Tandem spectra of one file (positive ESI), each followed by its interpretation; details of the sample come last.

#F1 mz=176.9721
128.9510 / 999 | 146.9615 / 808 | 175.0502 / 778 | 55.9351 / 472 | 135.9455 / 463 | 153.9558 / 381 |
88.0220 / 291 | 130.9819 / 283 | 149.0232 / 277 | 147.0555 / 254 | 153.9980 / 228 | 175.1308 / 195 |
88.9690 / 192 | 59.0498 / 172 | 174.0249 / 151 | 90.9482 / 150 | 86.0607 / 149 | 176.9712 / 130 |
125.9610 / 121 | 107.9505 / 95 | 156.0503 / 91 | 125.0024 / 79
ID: Reads as inorganic or metal-containing ion. tR 0.5 min.

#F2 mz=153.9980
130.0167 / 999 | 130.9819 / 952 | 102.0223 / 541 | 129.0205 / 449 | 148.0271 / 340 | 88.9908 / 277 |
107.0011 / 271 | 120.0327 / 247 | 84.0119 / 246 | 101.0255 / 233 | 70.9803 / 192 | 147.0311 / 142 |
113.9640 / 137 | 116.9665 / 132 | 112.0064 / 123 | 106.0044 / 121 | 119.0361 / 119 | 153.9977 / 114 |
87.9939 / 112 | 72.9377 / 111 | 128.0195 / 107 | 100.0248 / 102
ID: Reads as inorganic or metal-containing ion. This scan alone may not settle the call. tR 0.5 min.

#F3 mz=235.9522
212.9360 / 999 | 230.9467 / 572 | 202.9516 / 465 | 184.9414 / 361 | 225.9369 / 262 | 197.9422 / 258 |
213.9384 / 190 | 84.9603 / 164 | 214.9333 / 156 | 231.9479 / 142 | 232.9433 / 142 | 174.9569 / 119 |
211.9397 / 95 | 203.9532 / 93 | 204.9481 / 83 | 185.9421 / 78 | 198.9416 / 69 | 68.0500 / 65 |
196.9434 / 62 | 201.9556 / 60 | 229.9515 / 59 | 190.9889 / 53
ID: Reads as inorganic or metal-containing ion. tR 0.5 min.

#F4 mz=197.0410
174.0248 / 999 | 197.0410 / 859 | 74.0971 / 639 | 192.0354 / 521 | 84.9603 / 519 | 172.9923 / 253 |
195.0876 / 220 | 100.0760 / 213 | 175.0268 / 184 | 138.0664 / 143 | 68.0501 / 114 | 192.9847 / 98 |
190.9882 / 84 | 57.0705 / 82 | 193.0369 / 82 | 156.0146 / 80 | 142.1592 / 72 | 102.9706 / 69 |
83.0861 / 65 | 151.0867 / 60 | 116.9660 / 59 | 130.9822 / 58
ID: Formula: undetermined. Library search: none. tR 0.5 min.

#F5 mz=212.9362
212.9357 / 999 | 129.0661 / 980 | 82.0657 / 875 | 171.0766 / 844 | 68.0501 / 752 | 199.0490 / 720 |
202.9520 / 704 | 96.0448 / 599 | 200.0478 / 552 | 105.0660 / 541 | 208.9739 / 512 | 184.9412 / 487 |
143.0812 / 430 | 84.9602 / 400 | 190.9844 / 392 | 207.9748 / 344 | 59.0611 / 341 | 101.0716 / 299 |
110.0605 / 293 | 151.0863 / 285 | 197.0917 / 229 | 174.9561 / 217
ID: Precursor loses CO to 184.9412. Formula: undetermined. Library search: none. tR 0.5 min.

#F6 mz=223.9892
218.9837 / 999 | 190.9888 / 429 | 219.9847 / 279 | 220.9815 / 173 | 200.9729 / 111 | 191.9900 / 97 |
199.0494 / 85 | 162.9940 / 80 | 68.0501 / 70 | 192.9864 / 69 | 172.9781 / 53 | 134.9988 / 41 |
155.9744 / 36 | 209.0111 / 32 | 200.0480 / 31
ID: Reads as metal adduct ion. tR 0.5 min.

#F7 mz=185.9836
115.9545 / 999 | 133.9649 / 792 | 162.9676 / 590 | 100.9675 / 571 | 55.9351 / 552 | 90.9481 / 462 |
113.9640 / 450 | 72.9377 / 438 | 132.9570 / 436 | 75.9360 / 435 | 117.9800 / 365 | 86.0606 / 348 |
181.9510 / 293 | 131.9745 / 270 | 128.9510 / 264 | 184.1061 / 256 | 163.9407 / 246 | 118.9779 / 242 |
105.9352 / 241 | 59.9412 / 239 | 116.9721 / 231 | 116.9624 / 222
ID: Reads as inorganic or metal-containing ion. tR 0.5 min.

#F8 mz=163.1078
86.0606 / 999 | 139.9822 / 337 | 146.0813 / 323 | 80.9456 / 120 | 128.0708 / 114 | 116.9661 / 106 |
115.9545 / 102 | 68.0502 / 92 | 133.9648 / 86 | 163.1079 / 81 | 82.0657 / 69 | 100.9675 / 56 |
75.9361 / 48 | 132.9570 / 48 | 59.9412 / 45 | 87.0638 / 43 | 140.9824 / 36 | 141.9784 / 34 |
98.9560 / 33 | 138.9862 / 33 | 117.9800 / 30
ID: C6H15N2O3+; most likely C6H14N2O3 as [M+H]+. No structure assigned. tR 0.5 min.
Annotated peaks: 68.0502 C4H6N+ (C2H9NO3 lost); 82.0657 C5H8N+ (CH7NO3 lost); 86.0606 C4H8NO+ (C2H7NO2 lost); 128.0708 C6H10NO2+ (H2O + NH3 lost); 146.0813 C6H12NO3+ (NH3 lost); 163.1079 C6H15N2O3+ (precursor)

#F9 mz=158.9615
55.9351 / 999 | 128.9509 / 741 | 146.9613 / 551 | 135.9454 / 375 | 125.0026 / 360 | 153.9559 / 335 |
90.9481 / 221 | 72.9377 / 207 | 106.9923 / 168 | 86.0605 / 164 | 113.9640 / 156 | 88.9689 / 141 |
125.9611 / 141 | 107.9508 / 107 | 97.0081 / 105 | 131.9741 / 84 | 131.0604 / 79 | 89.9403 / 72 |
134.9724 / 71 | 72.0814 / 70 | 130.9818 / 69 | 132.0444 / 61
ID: Reads as inorganic or metal-containing ion. tR 0.6 min.

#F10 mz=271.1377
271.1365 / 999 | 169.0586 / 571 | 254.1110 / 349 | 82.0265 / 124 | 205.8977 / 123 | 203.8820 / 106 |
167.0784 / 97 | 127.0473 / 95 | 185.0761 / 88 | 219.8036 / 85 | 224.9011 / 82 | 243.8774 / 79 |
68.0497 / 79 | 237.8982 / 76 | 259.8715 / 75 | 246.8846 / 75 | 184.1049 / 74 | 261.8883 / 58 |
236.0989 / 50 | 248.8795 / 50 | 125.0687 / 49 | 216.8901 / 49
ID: Precursor loses NH3 to 254.1110. Low-mass fragments fit 68.0497 C4H6N+. Ranked ion formulas (unconfirmed): C9H20N4NaO4+, score 0.14. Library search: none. tR 0.6 min.

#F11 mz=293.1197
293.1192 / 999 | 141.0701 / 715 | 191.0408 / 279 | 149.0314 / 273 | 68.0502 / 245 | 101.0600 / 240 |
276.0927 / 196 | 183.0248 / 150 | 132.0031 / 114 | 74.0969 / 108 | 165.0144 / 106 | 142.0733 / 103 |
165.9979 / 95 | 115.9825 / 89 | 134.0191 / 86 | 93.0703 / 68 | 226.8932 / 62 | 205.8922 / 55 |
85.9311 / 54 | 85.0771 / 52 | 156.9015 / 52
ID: Precursor loses NH3 to 276.0927. Low-mass fragments fit 141.0701 C11H9+, 101.0600 C5H9O2+, 93.0703 C7H9+, 74.0969 C4H12N+. Formula: undetermined. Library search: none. tR 0.6 min.

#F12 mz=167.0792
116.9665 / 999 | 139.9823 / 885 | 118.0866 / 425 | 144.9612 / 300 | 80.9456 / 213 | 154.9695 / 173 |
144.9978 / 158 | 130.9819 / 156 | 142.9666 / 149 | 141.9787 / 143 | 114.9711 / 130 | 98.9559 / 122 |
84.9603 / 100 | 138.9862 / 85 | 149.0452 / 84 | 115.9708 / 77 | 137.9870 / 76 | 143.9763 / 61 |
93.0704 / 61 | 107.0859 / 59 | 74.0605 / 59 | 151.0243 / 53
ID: Low-mass fragments fit 118.0866 C5H12NO2+, 74.0605 C3H8NO+. Formula: undetermined. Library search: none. tR 0.6 min.

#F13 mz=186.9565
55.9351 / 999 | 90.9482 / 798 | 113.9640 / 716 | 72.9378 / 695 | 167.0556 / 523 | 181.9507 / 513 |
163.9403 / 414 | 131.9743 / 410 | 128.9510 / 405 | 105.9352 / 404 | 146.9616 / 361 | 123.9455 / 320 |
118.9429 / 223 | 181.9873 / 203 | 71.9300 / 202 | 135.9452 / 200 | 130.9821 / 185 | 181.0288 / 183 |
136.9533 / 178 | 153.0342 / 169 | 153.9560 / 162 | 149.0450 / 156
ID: Reads as inorganic or metal-containing ion. tR 0.6 min.

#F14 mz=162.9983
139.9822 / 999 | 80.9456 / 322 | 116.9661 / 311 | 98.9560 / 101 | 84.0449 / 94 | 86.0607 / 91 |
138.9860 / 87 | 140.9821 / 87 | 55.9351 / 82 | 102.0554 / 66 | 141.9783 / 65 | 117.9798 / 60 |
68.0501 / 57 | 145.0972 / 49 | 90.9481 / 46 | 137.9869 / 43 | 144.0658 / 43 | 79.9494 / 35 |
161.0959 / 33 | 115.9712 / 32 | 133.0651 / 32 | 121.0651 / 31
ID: Reads as inorganic or metal-containing ion. tR 0.6 min.

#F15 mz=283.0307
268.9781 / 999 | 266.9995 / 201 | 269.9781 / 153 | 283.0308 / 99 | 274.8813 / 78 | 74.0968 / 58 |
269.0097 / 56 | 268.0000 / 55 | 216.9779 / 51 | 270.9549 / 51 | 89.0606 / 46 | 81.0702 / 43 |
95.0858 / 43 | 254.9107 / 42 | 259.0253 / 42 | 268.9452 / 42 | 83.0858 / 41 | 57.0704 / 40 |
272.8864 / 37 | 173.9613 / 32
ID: Reads as inorganic or metal-containing ion. This scan alone may not settle the call. tR 0.6 min.

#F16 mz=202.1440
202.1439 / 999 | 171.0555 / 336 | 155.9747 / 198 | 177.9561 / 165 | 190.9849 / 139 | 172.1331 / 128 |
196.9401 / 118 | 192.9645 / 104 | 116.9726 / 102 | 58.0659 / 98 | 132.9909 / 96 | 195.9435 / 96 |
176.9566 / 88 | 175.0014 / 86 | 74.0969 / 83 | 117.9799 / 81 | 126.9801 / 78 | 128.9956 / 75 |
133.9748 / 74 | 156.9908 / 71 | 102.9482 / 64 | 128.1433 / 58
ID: Ion formula C10H20NO3+; adduct and structure open. May be an in-source fragment. Much of the strong signal is not assigned to this ion. tR 0.6 min.

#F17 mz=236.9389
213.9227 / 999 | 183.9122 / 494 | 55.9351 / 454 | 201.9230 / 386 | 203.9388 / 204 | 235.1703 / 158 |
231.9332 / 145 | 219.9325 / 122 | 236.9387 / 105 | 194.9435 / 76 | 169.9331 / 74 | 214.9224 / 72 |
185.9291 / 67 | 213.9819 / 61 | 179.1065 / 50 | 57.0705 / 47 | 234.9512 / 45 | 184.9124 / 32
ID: Reads as inorganic or metal-containing ion. tR 0.6 min.

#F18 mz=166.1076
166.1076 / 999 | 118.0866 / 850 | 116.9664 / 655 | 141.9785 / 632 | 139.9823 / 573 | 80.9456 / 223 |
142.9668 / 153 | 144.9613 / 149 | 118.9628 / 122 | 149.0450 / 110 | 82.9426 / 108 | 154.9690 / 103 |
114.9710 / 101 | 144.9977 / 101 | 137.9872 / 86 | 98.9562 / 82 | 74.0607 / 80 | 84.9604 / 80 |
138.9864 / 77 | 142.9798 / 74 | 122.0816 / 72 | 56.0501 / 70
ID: Ion formula C6H16NO4+; adduct and structure open. This scan alone may not settle the call. Much of the strong signal is not assigned to this ion. tR 0.6 min.

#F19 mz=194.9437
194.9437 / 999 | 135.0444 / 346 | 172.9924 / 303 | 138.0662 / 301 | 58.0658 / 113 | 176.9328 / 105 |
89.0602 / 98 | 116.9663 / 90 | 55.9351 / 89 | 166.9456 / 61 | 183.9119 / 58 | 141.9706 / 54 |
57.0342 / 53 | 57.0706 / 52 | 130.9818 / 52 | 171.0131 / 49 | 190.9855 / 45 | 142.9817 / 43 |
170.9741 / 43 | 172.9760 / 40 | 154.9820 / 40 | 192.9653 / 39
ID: Precursor loses H2O to 176.9328. Formula: undetermined. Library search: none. tR 0.6 min.

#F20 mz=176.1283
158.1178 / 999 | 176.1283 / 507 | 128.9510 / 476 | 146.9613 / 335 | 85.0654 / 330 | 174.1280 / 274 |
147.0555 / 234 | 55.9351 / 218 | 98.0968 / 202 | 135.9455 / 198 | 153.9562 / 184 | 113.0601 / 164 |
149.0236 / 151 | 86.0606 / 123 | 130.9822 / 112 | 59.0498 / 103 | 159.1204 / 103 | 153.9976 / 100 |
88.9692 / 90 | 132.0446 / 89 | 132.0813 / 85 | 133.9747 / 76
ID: C8H18NO3+; most likely C8H17NO3 as [M+H]+. No structure assigned. tR 0.6 min.

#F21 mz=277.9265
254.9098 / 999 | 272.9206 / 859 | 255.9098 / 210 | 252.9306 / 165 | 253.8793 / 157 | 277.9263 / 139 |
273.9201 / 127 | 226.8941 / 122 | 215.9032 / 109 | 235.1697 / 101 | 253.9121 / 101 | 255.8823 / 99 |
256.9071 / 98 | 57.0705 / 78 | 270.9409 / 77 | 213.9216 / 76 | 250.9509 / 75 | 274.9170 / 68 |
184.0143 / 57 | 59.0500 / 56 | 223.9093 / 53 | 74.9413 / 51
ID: Reads as inorganic or metal-containing ion. tR 0.6 min.

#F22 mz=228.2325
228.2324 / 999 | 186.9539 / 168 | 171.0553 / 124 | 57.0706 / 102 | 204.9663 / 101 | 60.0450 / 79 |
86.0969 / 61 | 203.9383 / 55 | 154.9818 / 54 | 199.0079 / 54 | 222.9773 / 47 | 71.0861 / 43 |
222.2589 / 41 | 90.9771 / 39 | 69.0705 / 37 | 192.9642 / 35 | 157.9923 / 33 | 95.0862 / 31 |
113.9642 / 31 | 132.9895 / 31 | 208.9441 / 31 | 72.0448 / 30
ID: Ion formula probably C14H30NO+. This scan alone may not settle the call. tR 0.6 min.

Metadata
Instrument: Q Exactive HF
Preparation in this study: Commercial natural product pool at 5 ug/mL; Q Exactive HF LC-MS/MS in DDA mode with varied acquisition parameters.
Method: DDA, isolation window setting 4
Material: commercial natural products pool
Dose: 5 ug/mL
Dataset: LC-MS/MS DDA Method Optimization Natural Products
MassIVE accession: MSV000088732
